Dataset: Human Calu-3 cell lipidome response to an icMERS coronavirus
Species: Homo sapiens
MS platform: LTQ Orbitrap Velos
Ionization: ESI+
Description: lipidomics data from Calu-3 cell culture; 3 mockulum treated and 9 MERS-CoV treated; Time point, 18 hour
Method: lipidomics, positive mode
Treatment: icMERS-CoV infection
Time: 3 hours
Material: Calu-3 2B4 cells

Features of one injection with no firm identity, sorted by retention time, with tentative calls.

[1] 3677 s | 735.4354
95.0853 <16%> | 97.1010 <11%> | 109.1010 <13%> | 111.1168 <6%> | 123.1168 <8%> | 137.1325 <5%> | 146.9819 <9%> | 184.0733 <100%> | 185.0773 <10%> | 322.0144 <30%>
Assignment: Low-mass fragments fit 137.1325 C10H17+, 123.1168 C9H15+, 111.1168 C8H15+, 109.1010 C8H13+, 97.1010 C7H13+, 95.0853 C7H11+. Formula: undetermined. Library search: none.

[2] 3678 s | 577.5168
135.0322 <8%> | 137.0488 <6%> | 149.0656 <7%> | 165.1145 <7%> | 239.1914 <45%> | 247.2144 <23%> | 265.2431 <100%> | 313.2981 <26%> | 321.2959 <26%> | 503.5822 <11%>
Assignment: Best ion formula, uncertain: C37H69O4+. A better scan would help confirm this.

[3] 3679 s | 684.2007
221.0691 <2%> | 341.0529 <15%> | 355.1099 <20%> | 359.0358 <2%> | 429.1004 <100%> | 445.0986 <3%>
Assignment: Likely siloxane background ion. A better scan would help confirm this. Confidence 0.93.

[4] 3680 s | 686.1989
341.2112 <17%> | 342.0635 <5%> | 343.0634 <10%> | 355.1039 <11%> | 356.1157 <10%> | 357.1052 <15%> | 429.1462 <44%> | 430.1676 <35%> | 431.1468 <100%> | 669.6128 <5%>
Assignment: Likely siloxane background ion. A better scan would help confirm this. Confidence 0.93.

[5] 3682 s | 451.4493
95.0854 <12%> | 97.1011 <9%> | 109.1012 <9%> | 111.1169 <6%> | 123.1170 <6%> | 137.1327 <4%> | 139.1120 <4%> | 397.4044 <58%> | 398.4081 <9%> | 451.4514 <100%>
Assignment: Candidate ion formulas, none certain: C30H59O2+ (94% of fragment height). Assuming C30H59O2+: fragments: 397.4044 C26H53O2+, 139.1120 C9H15O+, 137.1327 C10H17+, 123.1170 C9H15+, 111.1169 C8H15+, 109.1012 C8H13+, 97.1011 C7H13+, 95.0854 C7H11+. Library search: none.

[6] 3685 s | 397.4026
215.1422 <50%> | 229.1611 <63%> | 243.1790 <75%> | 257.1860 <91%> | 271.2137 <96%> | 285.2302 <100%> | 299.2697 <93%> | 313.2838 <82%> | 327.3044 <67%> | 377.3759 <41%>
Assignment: Best ion formula, uncertain: C26H53O2+. Much of the strong signal is not assigned to this ion.

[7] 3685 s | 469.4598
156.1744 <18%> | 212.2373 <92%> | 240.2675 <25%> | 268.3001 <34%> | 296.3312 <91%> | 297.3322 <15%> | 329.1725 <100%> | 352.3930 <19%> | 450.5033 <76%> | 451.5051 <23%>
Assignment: Best ion formula, uncertain: C30H61O3+. A better scan would help confirm this.

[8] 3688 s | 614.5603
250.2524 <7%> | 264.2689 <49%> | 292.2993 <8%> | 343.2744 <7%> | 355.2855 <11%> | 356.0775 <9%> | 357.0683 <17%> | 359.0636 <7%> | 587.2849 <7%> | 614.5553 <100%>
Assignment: Likely inorganic or metal-containing ion. A better scan would help confirm this. Confidence 0.78.

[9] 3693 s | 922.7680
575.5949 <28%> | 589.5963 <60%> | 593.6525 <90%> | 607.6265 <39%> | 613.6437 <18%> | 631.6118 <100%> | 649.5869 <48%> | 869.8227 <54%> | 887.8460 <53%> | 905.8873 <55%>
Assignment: The ion is C55H104NO9+. A better scan would help confirm this.

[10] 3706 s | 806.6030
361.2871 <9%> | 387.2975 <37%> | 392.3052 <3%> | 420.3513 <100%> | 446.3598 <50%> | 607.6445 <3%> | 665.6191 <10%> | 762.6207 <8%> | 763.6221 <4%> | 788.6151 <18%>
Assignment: The ion is C47H85NO7P+. A better scan would help confirm this.

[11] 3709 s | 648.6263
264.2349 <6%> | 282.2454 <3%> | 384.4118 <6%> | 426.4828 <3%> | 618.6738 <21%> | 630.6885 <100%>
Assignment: The ion is C42H82NO3+. A better scan would help confirm this. Much of the strong signal is not assigned to this ion.

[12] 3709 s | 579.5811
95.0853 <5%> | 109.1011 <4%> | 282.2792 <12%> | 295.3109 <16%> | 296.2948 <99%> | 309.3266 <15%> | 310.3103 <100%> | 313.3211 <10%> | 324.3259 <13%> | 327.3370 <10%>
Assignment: [M+H]+ of C37H74N2O2; probably N-[2-(heptadecanoylamino)ethyl]octadecanamide, CCCCCCCCCCCCCCCCCC(=O)NCCNC(=O)CCCCCCCCCCCCCCCC or a near isomer. Confidence 0.74.
Peak formulas, by exact mass: 95.0853: C7H11+ | 282.2792: C18H36NO+ | 295.3109: C19H39N2+ | 296.2948: C19H38NO+ | 309.3266: C20H41N2+ | 310.3103: C20H40NO+ | 313.3211: C19H41N2O+ | 324.3259: C21H42NO+ | 327.3370: C20H43N2O+
Chance of each structure for C37H74N2O2 [M+H]+: N-[2-(heptadecanoylamino)ethyl]octadecanamide, CCCCCCCCCCCCCCCCCC(=O)NCCNC(=O)CCCCCCCCCCCCCCCC, p=0.74 | other, p=0.26

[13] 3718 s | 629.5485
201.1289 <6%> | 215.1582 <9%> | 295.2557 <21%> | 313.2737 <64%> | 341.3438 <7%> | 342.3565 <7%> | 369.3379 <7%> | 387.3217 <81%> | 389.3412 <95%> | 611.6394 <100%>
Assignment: The ion is C41H73O4+. A better scan would help confirm this.

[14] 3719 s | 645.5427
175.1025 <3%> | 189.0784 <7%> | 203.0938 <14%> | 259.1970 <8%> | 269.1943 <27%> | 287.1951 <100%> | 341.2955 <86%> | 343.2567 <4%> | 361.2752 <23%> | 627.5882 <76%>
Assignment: Best ion formula, uncertain: C41H73O5+. Much of the strong signal is not assigned to this ion.

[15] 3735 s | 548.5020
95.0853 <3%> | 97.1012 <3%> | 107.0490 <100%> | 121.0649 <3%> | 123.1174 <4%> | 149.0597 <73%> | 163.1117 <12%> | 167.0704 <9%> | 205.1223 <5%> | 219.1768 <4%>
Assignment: [M+NH4]+ of C35H62O3; probably Irganox 1076, CCCCCCCCCCCCCCCCCCOC(=O)CCc1cc(C(C)(C)C)c(O)c(C(C)(C)C)c1 or a near isomer. Likely class: Fatty Acyls. Confidence 0.81.
Peak formulas, by exact mass: 107.0490: C7H7O+ | 149.0597: C9H9O2+ | 163.1117: C11H15O+ | 167.0704: C9H11O3+ | 205.1223: C13H17O2+
Chance of each structure for C35H62O3 [M+NH4]+: Irganox 1076, CCCCCCCCCCCCCCCCCCOC(=O)CCc1cc(C(C)(C)C)c(O)c(C(C)(C)C)c1, p=0.81 | other, p=0.19

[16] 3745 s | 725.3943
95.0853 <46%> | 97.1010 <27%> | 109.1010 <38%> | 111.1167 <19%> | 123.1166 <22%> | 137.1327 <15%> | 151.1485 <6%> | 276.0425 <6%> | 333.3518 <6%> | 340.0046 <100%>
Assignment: Low-mass fragments fit 151.1485 C11H19+, 137.1327 C10H17+, 123.1166 C9H15+, 111.1167 C8H15+, 109.1010 C8H13+, 97.1010 C7H13+, 95.0853 C7H11+. Formula: undetermined. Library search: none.

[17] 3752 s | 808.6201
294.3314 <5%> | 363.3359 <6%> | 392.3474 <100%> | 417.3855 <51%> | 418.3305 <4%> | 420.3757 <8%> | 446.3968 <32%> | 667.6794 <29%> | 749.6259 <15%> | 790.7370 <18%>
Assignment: The ion is C47H87NO7P+. A better scan would help confirm this.

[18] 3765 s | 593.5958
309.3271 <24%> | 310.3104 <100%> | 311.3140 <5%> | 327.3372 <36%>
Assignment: [M+H]+ of C38H76N2O2; probably CCCCCCCCCCCCCCCCCC(=O)NCCNC(=O)CCCCCCCCCCCCCCCCC or a near isomer. Likely class: Fatty Acyls. Confidence 0.75.
Peak formulas, by exact mass: 309.3271: C20H41N2+ | 310.3104: C20H40NO+ | 327.3372: C20H43N2O+
Chance of each structure for C38H76N2O2 [M+H]+: CCCCCCCCCCCCCCCCCC(=O)NCCNC(=O)CCCCCCCCCCCCCCCCC, p=0.75 | other, p=0.25

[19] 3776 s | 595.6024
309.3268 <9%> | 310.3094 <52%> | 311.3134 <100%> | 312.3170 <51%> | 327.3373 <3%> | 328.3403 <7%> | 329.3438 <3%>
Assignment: Best ion formula, uncertain: C38H77N2O2+. The selected precursor is its M+2 isotope peak.

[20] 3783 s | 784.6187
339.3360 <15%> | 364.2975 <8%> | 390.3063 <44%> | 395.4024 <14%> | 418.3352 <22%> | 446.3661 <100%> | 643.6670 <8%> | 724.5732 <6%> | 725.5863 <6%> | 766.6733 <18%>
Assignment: Best ion formula, uncertain: C45H87NO7P+. A better scan would help confirm this. Confidence 0.73.
Peak formulas, by exact mass: 364.2975: C19H43NO3P+ | 725.5863: C43H82O6P+

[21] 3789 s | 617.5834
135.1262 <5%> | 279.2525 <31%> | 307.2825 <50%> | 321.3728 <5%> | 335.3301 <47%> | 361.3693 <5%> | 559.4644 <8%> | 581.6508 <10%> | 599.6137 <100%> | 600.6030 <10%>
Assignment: Best ion formula, uncertain: C41H77O3+. A better scan would help confirm this.

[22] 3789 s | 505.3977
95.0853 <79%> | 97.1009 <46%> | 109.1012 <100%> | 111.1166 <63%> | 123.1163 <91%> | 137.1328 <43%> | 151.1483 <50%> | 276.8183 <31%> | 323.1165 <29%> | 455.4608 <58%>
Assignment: Best ion formula, uncertain: C30H53N2O4+. A better scan would help confirm this. Confidence 0.73.
Peak formulas, by exact mass: 95.0853: C7H11+ | 97.1009: C7H13+ | 109.1012: C8H13+ | 111.1166: C8H15+ | 123.1163: C9H15+ | 137.1328: C10H17+ | 151.1483: C11H19+

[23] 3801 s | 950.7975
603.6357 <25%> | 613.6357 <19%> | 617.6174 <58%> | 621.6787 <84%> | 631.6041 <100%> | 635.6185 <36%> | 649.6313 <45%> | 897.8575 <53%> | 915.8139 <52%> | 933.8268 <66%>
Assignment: The ion is C57H108NO9+. A better scan would help confirm this.

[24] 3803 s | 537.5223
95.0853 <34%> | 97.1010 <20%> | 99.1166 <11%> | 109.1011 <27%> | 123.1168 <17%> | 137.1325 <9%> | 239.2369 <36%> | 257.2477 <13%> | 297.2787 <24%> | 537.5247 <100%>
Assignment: Best ion formula, uncertain: C35H69O3+. This ion alone may not settle the call. Confidence 0.57.
Peak formulas, by exact mass: 95.0853: C7H11+ | 97.1010: C7H13+ | 99.1166: C7H15+ | 109.1011: C8H13+ | 123.1168: C9H15+ | 137.1325: C10H17+ | 239.2369: C16H31O+ | 257.2477: C16H33O2+ | 297.2787: C19H37O2+ | 537.5247: C35H69O3+ precursor

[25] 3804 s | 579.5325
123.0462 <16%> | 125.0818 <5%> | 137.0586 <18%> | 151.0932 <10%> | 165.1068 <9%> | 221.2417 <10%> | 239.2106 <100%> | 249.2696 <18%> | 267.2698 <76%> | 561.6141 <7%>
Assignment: The ion is C37H71O4+. A better scan would help confirm this.

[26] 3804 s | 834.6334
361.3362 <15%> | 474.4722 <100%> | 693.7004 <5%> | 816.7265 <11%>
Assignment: The ion is C49H89NO7P+. A better scan would help confirm this.

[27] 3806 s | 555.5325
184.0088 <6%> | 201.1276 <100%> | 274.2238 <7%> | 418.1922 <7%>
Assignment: Best ion formula, uncertain: C35H71O4+. A better scan would help confirm this.

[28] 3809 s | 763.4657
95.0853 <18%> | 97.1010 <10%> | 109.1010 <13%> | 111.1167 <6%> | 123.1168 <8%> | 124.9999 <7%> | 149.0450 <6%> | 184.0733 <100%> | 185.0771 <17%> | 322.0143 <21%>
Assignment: Low-mass fragments fit 123.1168 C9H15+, 111.1167 C8H15+, 109.1010 C8H13+, 97.1010 C7H13+, 95.0853 C7H11+. Formula: undetermined. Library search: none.

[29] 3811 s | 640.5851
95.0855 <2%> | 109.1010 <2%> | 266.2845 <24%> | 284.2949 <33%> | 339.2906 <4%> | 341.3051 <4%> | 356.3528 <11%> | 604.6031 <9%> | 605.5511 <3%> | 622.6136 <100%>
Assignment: The ion is C39H78NO5+. Much of the strong signal is not assigned to this ion.

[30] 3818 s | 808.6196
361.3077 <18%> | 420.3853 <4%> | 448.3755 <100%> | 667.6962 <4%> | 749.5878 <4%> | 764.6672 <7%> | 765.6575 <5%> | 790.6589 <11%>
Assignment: The ion is C47H87NO7P+. A better scan would help confirm this.
